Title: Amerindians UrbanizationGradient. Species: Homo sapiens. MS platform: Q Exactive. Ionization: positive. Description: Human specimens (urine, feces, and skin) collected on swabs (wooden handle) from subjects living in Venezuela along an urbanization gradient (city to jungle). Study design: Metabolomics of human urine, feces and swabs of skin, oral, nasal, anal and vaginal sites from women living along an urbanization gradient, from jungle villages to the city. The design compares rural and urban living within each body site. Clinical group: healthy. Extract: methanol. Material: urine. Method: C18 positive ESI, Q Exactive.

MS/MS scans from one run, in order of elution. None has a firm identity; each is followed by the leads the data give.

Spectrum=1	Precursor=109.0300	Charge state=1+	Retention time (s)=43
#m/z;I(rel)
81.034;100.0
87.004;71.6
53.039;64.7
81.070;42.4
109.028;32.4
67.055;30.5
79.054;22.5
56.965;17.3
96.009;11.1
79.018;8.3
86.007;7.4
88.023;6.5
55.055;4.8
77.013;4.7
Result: C6H5O2+; most likely C6H4O2 as [M+H]+. No structure assigned.

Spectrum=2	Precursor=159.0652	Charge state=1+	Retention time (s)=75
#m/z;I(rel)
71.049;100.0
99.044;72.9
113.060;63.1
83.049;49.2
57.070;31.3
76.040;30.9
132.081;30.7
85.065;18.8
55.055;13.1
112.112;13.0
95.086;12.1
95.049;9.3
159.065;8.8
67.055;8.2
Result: C7H11O4+; most likely C7H10O4 as [M+H]+. No structure assigned.
Peak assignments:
55.055 = C4H7+ (loss of C3H4O4)
57.070 = C4H9+ (loss of C3H2O4)
67.055 = C5H7+ (loss of C2H4O4)
71.049 = C4H7O+ (loss of C3H4O3)
83.049 = C5H7O+ (loss of C2H4O3)
85.065 = C5H9O+ (loss of C2H2O3)
95.049 = C6H7O+ (loss of CH2O2 + H2O)
99.044 = C5H7O2+ (loss of C2H4O2)
113.060 = C6H9O2+ (loss of CH2O2)
159.065 = C7H11O4+ (precursor)

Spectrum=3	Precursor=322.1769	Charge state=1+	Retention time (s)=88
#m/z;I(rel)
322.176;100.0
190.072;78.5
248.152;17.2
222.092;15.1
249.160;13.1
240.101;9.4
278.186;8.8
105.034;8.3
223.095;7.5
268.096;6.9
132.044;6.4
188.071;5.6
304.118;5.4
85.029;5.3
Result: Precursor loses CO2 to 278.186. Small ions: 85.029 C4H5O2+.

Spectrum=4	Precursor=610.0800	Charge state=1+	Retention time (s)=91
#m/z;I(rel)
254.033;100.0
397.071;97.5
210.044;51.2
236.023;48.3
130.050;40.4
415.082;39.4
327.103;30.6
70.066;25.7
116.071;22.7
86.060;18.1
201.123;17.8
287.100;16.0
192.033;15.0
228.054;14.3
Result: Small ions: 130.050 C5H8NO3+, 116.071 C5H10NO2+, 86.060 C4H8NO+, 70.066 C4H8N+. Possible markers: 70.066 (proline immonium).

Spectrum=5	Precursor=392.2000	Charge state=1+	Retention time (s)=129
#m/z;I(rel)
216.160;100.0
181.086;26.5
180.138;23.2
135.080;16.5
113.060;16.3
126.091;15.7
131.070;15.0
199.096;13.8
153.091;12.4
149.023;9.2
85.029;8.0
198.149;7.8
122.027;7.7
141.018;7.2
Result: Small ions: 85.029 C4H5O2+.

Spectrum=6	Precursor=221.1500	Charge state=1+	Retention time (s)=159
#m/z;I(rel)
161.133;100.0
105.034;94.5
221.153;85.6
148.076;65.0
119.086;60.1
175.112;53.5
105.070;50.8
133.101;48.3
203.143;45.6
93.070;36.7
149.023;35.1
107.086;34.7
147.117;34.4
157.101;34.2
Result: Not annotated.

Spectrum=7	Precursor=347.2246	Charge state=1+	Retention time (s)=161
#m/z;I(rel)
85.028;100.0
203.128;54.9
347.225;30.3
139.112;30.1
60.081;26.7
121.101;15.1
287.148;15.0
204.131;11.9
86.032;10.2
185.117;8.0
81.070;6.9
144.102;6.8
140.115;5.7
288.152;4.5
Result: Ion formula probably C17H32NO6+. What was isolated is the M+1 isotope of that ion.

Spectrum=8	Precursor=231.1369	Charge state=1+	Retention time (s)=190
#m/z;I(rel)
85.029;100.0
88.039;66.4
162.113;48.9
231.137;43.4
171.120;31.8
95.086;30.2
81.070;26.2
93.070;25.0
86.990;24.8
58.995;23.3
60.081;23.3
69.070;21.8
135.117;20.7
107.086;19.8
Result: Ion formula probably C15H19O2+.
Peak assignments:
69.070 = C5H9+ (loss of C10H10O2)
81.070 = C6H9+ (loss of C9H10O2)
85.029 = C4H5O2+ (loss of C11H14)
93.070 = C7H9+ (loss of C8H10O2)
95.086 = C7H11+ (loss of C8H8O2)
107.086 = C8H11+ (loss of C7H8O2)
135.117 = C10H15+ (loss of C5H4O2)
231.137 = C15H19O2+ (precursor)
Candidates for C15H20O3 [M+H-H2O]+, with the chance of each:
Atractylenolide III, C=C1CCCC2(C)CC3(O)OC(=O)C(C)=C3CC12, p=0.10
something else, p=0.90

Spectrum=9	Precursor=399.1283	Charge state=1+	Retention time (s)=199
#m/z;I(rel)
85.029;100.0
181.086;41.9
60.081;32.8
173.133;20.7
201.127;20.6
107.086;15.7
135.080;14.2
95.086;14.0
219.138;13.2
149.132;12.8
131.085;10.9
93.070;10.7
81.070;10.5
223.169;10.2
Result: Ion formula probably C18H23O10+.
Peak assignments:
81.070 = C6H9+
85.029 = C4H5O2+
93.070 = C7H9+
95.086 = C7H11+
107.086 = C8H11+
131.085 = C10H11+
135.080 = C9H11O+
149.132 = C11H17+
173.133 = C13H17+
181.086 = C10H13O3+
201.127 = C14H17O+ (loss of C4H6O9)
219.138 = C14H19O2+ (loss of C4H4O8)

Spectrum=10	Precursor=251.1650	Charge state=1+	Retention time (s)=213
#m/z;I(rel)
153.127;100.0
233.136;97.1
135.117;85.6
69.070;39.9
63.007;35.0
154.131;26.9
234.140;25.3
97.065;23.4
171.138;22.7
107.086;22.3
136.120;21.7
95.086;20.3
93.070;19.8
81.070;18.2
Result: Ion formula probably C15H23O3+. This scan alone may not settle the call.
Peak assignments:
63.007 = CH3O3+ (loss of C14H20)
69.070 = C5H9+ (loss of C10H14O3)
81.070 = C6H9+ (loss of C9H14O3)
93.070 = C7H9+ (loss of C8H14O3)
95.086 = C7H11+ (loss of C8H12O3)
97.065 = C6H9O+ (loss of C9H14O2)
107.086 = C8H11+ (loss of C7H12O3)
135.117 = C10H15+ (loss of C5H8O3)
153.127 = C10H17O+ (loss of C5H6O2)
171.138 = C10H19O2+ (loss of C5H4O)

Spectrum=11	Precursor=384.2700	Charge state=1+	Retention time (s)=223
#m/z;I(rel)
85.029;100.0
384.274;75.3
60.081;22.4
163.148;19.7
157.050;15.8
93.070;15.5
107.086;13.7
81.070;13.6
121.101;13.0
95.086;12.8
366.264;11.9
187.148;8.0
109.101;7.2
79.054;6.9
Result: Small ions: 163.148 C12H19+, 121.101 C9H13+, 109.101 C8H13+, 107.086 C8H11+, 95.086 C7H11+, 93.070 C7H9+, 85.029 C4H5O2+, 81.070 C6H9+, 79.054 C6H7+, 60.081 C3H10N+. Possible markers: 85.029 (the acylcarnitine marker).

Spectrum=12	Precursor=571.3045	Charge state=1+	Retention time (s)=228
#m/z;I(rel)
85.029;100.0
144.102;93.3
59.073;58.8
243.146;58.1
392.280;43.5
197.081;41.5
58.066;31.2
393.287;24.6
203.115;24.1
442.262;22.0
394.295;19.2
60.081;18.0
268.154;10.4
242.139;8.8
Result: Ion formula probably C28H47N2O8S+.
Peak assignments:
58.066 = C3H8N+
60.081 = C3H10N+
85.029 = C4H5O2+
144.102 = C7H14NO2+
197.081 = C10H13O4+
242.139 = C12H20NO4+
268.154 = C14H22NO4+
392.280 = C23H38NO4+ (loss of C5H9NO4S)
393.287 = C20H41O7+ (loss of C8H6N2OS)
394.295 = C23H40NO4+ (loss of C5H7NO4S)
442.262 = C23H40NO5S+ (loss of C5H7NO3)

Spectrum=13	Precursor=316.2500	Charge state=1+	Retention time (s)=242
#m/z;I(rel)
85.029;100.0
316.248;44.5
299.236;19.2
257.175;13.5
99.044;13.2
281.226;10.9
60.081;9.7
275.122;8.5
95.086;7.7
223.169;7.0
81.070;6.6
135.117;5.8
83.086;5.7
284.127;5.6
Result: Small ions: 95.086 C7H11+, 85.029 C4H5O2+, 83.086 C6H11+, 81.070 C6H9+, 60.081 C3H10N+. Possible markers: 85.029 (the acylcarnitine marker). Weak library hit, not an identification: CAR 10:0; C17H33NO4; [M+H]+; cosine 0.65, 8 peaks. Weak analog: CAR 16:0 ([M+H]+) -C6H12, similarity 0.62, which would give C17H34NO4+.

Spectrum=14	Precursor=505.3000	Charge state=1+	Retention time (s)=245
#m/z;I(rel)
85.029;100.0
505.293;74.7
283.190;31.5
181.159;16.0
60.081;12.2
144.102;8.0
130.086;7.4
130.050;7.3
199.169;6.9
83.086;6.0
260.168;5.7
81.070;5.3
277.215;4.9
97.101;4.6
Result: Small ions: 130.086 C6H12NO2+, 130.050 C5H8NO3+, 85.029 C4H5O2+, 83.086 C6H11+, 81.070 C6H9+, 60.081 C3H10N+. Possible markers: 85.029 (the acylcarnitine marker).

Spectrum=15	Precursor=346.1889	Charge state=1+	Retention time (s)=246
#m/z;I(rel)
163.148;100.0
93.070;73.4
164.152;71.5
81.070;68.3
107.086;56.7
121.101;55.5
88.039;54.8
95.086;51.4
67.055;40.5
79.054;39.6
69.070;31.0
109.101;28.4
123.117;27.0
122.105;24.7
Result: Small ions: 163.148 C12H19+, 123.117 C9H15+, 121.101 C9H13+, 109.101 C8H13+, 107.086 C8H11+, 95.086 C7H11+, 93.070 C7H9+, 88.039 C3H6NO2+, 81.070 C6H9+, 79.054 C6H7+, 69.070 C5H9+, 67.055 C5H7+.
